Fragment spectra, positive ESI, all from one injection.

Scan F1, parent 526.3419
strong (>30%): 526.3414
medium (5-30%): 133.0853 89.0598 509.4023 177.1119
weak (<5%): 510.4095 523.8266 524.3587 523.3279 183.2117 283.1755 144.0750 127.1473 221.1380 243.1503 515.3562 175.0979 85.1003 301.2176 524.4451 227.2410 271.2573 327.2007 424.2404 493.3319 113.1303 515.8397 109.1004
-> Small ions: 127.1473 C9H19+, 109.1004 C8H13+, 89.0598 C4H9O2+, 85.1003 C6H13+. RT = 6.8 min

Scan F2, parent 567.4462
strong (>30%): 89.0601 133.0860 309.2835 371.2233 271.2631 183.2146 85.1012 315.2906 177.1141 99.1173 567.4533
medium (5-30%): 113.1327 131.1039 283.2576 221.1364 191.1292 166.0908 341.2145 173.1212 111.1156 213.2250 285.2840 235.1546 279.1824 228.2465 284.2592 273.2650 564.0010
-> Tentative composition C30H63O9+. A better scan would help confirm this. RT = 7.0 min

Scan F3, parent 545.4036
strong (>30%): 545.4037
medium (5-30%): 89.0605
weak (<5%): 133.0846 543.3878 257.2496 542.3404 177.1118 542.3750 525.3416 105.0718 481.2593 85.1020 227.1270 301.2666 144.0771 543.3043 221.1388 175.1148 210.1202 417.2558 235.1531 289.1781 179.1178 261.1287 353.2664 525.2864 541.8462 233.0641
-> Tentative composition C30H57O8+. A better scan would help confirm this. RT = 6.6 min

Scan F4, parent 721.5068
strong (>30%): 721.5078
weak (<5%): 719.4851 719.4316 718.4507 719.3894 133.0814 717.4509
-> Tentative composition C36H74NaO12+. This ion alone may not settle the call. RT = 6.9 min

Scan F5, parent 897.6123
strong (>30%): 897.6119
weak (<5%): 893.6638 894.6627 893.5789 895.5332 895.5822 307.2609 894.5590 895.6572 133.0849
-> Tentative composition C44H90NaO16+. This ion alone may not settle the call. RT = 6.8 min

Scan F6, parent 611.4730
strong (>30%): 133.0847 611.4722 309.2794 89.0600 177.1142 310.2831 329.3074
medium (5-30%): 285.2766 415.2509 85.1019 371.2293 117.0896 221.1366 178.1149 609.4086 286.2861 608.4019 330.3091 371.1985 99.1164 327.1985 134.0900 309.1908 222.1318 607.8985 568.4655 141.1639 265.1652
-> Tentative composition C32H67O10+. A better scan would help confirm this. RT = 7.1 min

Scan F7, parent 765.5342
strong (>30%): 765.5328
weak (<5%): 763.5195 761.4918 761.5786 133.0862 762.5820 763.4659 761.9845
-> Tentative composition C38H78NaO13+. This ion alone may not settle the call. RT = 6.9 min

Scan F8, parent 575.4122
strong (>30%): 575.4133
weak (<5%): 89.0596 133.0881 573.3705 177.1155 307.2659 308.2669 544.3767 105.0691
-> Tentative composition C29H60NaO9+. A better scan would help confirm this. RT = 6.6 min

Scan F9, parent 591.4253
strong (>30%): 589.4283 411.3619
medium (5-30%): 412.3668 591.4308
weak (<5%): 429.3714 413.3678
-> C35H59O7+; most likely C35H58O7 as [M+H]+. No structure assigned. RT = 7.0 min

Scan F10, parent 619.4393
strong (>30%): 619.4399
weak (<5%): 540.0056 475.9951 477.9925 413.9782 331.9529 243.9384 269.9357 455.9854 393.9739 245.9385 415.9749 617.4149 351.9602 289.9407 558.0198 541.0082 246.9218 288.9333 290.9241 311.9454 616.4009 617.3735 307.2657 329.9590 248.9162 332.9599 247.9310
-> Ion formula C31H64NaO10+; adduct and structure open. This ion alone may not settle the call. RT = 6.7 min

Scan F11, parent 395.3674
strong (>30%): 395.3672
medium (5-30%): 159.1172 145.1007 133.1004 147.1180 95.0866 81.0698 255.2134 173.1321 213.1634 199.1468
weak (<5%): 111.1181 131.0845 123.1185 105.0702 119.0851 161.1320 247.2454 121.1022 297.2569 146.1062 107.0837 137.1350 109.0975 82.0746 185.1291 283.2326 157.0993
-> Tentative composition C29H47+. Class: Steroids and steroid derivatives. RT = 6.9 min.
Candidates, with the chance of each: Ikshusterol, CCC(CCC(C)C1CCC2C3C(O)C=C4CC(O)CCC4(C)C3CCC12C)C(C)C as [M+H-2H2O]+, p=19%; Stigmast-4-ene-3,6-diol, CCC(CCC(C)C1CCC2C3CC(O)C4=CC(O)CCC4(C)C3CCC12C)C(C)C as [M+H-2H2O]+, p=4%; CCC(CCC(C)C1CCC2C3C=CC4=CC=CCC4(C)C3CCC12C)C(C)C as [M+H]+, p=4%; not listed, p=73%
Assigned peaks: 81.0698: C6H9+; 105.0702: C8H9+; 119.0851: C9H11+; 131.0845: C10H11+; 133.1004: C10H13+; 145.1007: C11H13+; 159.1172: C12H15+; 161.1320: C12H17+; 173.1321: C13H17+; 199.1468: C15H19+ (C14H28 lost); 213.1634: C16H21+ (C13H26 lost); 297.2569: C22H33+ (C7H14 lost); 395.3672: C29H47+ precursor

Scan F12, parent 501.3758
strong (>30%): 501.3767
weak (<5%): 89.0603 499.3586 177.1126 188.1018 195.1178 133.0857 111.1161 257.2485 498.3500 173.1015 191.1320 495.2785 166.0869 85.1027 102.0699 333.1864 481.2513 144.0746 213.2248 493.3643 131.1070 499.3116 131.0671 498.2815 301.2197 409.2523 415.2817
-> Tentative composition C26H54NaO7+. A better scan would help confirm this. RT = 6.7 min

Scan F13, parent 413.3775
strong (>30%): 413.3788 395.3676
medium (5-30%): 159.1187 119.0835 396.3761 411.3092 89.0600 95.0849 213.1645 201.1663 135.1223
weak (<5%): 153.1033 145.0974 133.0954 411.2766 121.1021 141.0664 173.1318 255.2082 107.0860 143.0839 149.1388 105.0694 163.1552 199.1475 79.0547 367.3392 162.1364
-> Ion formula C29H49O+; adduct and structure open. RT = 6.7 min

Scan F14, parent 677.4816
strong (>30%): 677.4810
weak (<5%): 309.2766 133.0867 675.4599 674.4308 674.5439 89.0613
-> Tentative composition C34H70NaO11+. This ion alone may not settle the call. RT = 6.9 min

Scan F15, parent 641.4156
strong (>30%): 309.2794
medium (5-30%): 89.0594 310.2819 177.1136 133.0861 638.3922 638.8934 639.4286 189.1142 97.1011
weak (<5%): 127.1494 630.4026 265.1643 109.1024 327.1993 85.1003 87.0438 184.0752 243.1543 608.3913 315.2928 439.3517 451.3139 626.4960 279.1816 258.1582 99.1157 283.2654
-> Small ions: 133.0861 C6H13O3+, 97.1011 C7H13+, 89.0594 C4H9O2+. RT = 7.0 min

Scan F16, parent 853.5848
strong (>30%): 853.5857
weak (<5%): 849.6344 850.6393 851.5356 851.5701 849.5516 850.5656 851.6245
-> Tentative composition C42H86NaO15+. This ion alone may not settle the call. RT = 6.8 min

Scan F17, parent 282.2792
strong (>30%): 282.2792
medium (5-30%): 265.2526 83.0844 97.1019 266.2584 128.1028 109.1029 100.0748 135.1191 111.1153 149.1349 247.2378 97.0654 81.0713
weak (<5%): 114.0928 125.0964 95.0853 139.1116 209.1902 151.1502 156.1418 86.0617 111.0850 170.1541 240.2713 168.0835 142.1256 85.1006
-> C18H36NO+; most likely C18H35NO as [M+H]+. No structure assigned. RT = 7.0 min

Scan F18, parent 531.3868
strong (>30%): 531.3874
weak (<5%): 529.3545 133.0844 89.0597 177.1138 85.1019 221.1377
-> Tentative composition C27H56NaO8+. A better scan would help confirm this. RT = 6.7 min

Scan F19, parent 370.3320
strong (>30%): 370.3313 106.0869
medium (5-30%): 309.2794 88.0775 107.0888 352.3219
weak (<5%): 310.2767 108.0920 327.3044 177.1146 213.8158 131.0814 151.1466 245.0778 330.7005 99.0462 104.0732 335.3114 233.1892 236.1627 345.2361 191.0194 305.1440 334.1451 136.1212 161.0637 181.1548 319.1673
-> Ion formula C22H44NO3+; adduct and structure open. A better scan would help confirm this. RT = 6.7 min.
Assigned peaks: 106.0869: C4H12NO2+; 309.2794: C20H37O2+ (C2H7NO lost); 352.3219: C22H42NO2+ (H2O lost); 370.3313: C22H44NO3+ precursor
